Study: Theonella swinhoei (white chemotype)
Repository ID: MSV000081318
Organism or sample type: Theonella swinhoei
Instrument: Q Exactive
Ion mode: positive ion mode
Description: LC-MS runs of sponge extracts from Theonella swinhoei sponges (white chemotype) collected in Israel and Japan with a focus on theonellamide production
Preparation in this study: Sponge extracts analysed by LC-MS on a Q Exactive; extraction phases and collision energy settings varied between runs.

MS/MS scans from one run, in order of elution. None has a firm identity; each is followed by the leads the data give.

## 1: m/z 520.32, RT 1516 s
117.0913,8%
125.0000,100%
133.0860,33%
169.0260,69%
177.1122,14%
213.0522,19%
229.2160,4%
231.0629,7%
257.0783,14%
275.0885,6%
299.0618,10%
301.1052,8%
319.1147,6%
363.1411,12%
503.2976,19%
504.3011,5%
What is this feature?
Small ions: 117.0913 C6H13O2+. No confident formula. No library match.

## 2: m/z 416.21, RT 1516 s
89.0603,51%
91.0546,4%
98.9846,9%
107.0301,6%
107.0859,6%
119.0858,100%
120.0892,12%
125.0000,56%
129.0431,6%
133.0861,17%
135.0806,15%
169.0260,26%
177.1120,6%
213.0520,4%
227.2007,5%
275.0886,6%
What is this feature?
Small ions: 119.0858 C9H11+, 107.0859 C8H11+, 89.0603 C4H9O2+. Often a marker: 89.0603 (polyethylene glycol unit); isomers are possible. No confident formula. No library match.

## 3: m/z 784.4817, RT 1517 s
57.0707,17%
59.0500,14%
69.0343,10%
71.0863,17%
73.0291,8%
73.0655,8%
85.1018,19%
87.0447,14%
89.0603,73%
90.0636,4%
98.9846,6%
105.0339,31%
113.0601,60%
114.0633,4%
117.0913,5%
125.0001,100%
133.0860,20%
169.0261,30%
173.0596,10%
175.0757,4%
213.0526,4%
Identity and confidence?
Small ions: 117.0913 C6H13O2+, 113.0601 C6H9O2+, 89.0603 C4H9O2+, 87.0447 C4H7O2+, 85.1018 C6H13+, 73.0655 C4H9O+, 73.0291 C3H5O2+, 71.0863 C5H11+, 69.0343 C4H5O+, 59.0500 C3H7O+, 57.0707 C4H9+. Often a marker: 89.0603 (polyethylene glycol unit); isomers are possible. No confident formula. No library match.

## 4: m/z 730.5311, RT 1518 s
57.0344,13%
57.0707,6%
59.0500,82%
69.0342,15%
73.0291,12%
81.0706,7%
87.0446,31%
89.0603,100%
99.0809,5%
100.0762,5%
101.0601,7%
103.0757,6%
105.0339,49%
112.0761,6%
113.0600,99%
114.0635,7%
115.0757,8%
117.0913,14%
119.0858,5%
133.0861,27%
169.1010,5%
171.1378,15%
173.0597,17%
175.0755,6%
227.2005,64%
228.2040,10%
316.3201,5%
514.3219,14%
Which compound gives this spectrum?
Small ions: 117.0913 C6H13O2+, 115.0757 C6H11O2+, 113.0600 C6H9O2+, 112.0761 C6H10NO+, 103.0757 C5H11O2+, 101.0601 C5H9O2+, 100.0762 C5H10NO+, 89.0603 C4H9O2+, 87.0446 C4H7O2+, 81.0706 C6H9+, 73.0291 C3H5O2+, 69.0342 C4H5O+, 59.0500 C3H7O+, 57.0707 C4H9+, 57.0344 C3H5O+. Often a marker: 89.0603 (polyethylene glycol unit); isomers are possible. No confident formula. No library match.

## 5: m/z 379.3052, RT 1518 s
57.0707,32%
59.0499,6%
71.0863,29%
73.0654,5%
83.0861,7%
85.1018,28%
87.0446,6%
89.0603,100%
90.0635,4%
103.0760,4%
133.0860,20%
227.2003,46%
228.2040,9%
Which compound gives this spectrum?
Small ions: 89.0603 C4H9O2+, 87.0446 C4H7O2+, 85.1018 C6H13+, 83.0861 C6H11+, 73.0654 C4H9O+, 71.0863 C5H11+, 59.0499 C3H7O+, 57.0707 C4H9+. Often a marker: 89.0603 (polyethylene glycol unit); isomers are possible. No confident formula. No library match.

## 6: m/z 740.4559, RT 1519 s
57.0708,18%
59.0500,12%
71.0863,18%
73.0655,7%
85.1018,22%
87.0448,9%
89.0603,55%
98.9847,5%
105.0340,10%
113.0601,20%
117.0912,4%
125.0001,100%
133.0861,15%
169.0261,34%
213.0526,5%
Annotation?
Small ions: 113.0601 C6H9O2+, 89.0603 C4H9O2+, 87.0448 C4H7O2+, 85.1018 C6H13+, 73.0655 C4H9O+, 71.0863 C5H11+, 59.0500 C3H7O+. Often a marker: 89.0603 (polyethylene glycol unit); isomers are possible. No confident formula. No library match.

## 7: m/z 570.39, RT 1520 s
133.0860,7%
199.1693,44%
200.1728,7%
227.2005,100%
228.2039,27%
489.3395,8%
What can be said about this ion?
No confident formula. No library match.

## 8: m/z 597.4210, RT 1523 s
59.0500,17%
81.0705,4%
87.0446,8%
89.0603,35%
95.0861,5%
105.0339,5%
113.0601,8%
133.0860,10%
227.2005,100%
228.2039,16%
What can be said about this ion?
Small ions: 113.0601 C6H9O2+, 89.0603 C4H9O2+, 87.0446 C4H7O2+, 59.0500 C3H7O+. Often a marker: 89.0603 (polyethylene glycol unit); isomers are possible. No confident formula. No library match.

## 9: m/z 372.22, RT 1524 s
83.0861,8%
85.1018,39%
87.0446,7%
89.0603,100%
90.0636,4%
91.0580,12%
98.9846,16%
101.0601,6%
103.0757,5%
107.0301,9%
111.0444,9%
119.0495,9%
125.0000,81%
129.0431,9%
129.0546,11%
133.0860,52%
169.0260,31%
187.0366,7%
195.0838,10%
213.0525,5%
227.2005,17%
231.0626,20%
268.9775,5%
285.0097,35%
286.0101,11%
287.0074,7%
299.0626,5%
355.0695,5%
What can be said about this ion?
Small ions: 111.0444 C6H7O2+, 101.0601 C5H9O2+, 89.0603 C4H9O2+, 87.0446 C4H7O2+, 85.1018 C6H13+, 83.0861 C6H11+. Often a marker: 89.0603 (polyethylene glycol unit); isomers are possible. No confident formula. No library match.

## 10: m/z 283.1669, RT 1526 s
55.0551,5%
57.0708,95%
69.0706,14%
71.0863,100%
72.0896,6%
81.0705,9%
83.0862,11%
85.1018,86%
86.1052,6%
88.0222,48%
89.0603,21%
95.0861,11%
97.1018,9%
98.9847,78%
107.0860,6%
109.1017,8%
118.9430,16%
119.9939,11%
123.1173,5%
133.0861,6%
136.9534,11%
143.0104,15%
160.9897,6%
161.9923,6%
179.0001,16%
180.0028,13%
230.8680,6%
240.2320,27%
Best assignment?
Small ions: 123.1173 C9H15+, 109.1017 C8H13+, 107.0860 C8H11+, 97.1018 C7H13+, 95.0861 C7H11+, 89.0603 C4H9O2+, 85.1018 C6H13+, 83.0862 C6H11+, 81.0705 C6H9+, 71.0863 C5H11+, 69.0706 C5H9+, 57.0708 C4H9+, 55.0551 C4H7+. Often a marker: 89.0603 (polyethylene glycol unit); isomers are possible. No confident formula. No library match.

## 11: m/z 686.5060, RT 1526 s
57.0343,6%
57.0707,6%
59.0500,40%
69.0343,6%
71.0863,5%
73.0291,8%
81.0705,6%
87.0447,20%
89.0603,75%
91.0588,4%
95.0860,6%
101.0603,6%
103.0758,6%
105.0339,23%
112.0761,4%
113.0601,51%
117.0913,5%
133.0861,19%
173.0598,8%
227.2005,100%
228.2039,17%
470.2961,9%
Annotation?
Small ions: 117.0913 C6H13O2+, 113.0601 C6H9O2+, 103.0758 C5H11O2+, 101.0603 C5H9O2+, 95.0860 C7H11+, 89.0603 C4H9O2+, 87.0447 C4H7O2+, 81.0705 C6H9+, 73.0291 C3H5O2+, 69.0343 C4H5O+, 59.0500 C3H7O+, 57.0707 C4H9+, 57.0343 C3H5O+. Often a marker: 89.0603 (polyethylene glycol unit); isomers are possible. No confident formula. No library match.

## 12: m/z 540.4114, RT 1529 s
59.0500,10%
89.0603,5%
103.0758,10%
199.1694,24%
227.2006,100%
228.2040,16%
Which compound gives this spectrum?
Small ions: 103.0758 C5H11O2+, 89.0603 C4H9O2+, 59.0500 C3H7O+. No confident formula. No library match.

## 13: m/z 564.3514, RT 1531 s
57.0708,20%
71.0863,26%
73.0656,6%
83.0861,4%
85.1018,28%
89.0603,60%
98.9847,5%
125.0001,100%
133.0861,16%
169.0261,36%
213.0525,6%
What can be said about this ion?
Small ions: 89.0603 C4H9O2+, 85.1018 C6H13+, 73.0656 C4H9O+, 71.0863 C5H11+, 57.0708 C4H9+. Often a marker: 89.0603 (polyethylene glycol unit); isomers are possible. No confident formula. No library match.

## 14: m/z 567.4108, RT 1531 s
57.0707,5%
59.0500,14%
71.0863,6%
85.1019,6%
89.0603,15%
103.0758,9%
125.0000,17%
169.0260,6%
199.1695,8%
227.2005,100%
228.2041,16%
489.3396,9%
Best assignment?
Small ions: 103.0758 C5H11O2+, 89.0603 C4H9O2+, 85.1019 C6H13+, 71.0863 C5H11+, 59.0500 C3H7O+, 57.0707 C4H9+. No confident formula. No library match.

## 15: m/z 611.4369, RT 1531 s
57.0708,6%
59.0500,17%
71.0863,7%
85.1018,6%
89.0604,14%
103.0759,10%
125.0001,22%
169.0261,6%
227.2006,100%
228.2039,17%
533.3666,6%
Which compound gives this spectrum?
Small ions: 103.0759 C5H11O2+, 89.0604 C4H9O2+, 85.1018 C6H13+, 71.0863 C5H11+, 59.0500 C3H7O+, 57.0708 C4H9+. No confident formula. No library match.

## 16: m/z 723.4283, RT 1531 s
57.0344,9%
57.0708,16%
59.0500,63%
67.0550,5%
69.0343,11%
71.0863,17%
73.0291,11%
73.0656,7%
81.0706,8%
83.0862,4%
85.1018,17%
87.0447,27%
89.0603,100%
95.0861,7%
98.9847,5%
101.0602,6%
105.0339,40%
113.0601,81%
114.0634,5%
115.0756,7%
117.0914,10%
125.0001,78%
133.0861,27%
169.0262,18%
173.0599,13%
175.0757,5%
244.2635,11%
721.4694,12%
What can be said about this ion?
Small ions: 117.0914 C6H13O2+, 115.0756 C6H11O2+, 113.0601 C6H9O2+, 101.0602 C5H9O2+, 95.0861 C7H11+, 89.0603 C4H9O2+, 87.0447 C4H7O2+, 85.1018 C6H13+, 81.0706 C6H9+, 73.0656 C4H9O+, 73.0291 C3H5O2+, 71.0863 C5H11+, 69.0343 C4H5O+, 59.0500 C3H7O+, 57.0708 C4H9+, 57.0344 C3H5O+. Often a marker: 89.0603 (polyethylene glycol unit); isomers are possible. No confident formula. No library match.

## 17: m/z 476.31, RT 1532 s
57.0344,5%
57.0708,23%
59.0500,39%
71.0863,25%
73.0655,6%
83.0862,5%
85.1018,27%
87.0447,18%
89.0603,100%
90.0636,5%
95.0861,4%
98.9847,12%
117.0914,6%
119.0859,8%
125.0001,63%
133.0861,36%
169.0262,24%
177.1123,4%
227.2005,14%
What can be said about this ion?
Small ions: 119.0859 C9H11+, 117.0914 C6H13O2+, 89.0603 C4H9O2+, 87.0447 C4H7O2+, 85.1018 C6H13+, 73.0655 C4H9O+, 71.0863 C5H11+, 59.0500 C3H7O+, 57.0708 C4H9+. Often a marker: 89.0603 (polyethylene glycol unit); isomers are possible. No confident formula. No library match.

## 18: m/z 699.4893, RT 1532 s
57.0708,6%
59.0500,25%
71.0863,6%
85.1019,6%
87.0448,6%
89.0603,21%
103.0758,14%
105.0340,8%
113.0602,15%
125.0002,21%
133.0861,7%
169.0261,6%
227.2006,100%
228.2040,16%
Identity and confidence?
Small ions: 113.0602 C6H9O2+, 103.0758 C5H11O2+, 89.0603 C4H9O2+, 87.0448 C4H7O2+, 85.1019 C6H13+, 71.0863 C5H11+, 59.0500 C3H7O+, 57.0708 C4H9+. Often a marker: 89.0603 (polyethylene glycol unit); isomers are possible. No confident formula. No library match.

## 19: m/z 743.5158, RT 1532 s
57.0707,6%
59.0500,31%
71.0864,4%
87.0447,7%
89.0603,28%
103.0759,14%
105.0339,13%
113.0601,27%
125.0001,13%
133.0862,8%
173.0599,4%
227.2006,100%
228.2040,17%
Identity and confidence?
Small ions: 113.0601 C6H9O2+, 103.0759 C5H11O2+, 89.0603 C4H9O2+, 87.0447 C4H7O2+, 59.0500 C3H7O+, 57.0707 C4H9+. Often a marker: 89.0603 (polyethylene glycol unit); isomers are possible. No confident formula. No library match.
